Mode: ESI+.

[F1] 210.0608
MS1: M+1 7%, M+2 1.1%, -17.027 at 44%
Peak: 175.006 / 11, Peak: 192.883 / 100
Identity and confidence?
Reads as inorganic or metal-containing ion. This scan alone may not settle the call. It comes off at 542 s. Collision energy 35.

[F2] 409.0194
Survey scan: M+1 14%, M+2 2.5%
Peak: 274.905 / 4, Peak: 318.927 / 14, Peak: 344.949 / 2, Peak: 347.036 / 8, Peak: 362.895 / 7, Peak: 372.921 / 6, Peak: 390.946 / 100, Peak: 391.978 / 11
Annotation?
Reads as inorganic or metal-containing ion. This scan alone may not settle the call. It comes off at 546 s. Collision energy 35.

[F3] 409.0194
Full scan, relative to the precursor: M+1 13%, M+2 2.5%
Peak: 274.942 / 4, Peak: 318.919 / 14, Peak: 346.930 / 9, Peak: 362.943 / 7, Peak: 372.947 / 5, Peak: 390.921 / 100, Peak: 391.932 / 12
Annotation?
Reads as inorganic or metal-containing ion. This scan alone may not settle the call. It comes off at 545 s. Collision energy 35.

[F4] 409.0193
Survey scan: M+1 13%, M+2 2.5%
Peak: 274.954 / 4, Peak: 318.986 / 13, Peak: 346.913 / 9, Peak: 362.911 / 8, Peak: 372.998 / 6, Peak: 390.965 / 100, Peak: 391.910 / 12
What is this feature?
Reads as inorganic or metal-containing ion. This scan alone may not settle the call. It comes off at 543 s. Collision energy 35.

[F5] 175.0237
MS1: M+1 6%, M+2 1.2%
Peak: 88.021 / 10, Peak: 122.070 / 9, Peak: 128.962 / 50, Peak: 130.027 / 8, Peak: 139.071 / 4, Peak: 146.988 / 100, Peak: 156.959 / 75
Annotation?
Reads as inorganic or metal-containing ion. It comes off at 543 s. Collision energy 35.

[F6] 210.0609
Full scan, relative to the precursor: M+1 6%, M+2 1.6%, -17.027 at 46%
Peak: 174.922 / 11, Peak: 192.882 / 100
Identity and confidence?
Reads as inorganic or metal-containing ion. This scan alone may not settle the call. It comes off at 544 s. Collision energy 35.

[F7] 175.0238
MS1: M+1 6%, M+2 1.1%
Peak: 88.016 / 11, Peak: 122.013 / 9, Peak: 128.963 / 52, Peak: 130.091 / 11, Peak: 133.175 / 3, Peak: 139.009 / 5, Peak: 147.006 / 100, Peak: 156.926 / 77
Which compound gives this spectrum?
Reads as inorganic or metal-containing ion. This scan alone may not settle the call. It comes off at 541 s. Collision energy 35.

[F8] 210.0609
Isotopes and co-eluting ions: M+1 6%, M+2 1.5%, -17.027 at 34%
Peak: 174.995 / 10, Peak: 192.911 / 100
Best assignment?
Reads as inorganic or metal-containing ion. This scan alone may not settle the call. It comes off at 546 s. Collision energy 35.

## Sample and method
Listed for the study as a whole: Jatropha curcas, blank sample
Mass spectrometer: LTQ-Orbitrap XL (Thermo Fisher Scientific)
Run details: tissue: fruit; organism: Jatropha curcas; isolate: KDRI2022_SE15_JC0004
Title: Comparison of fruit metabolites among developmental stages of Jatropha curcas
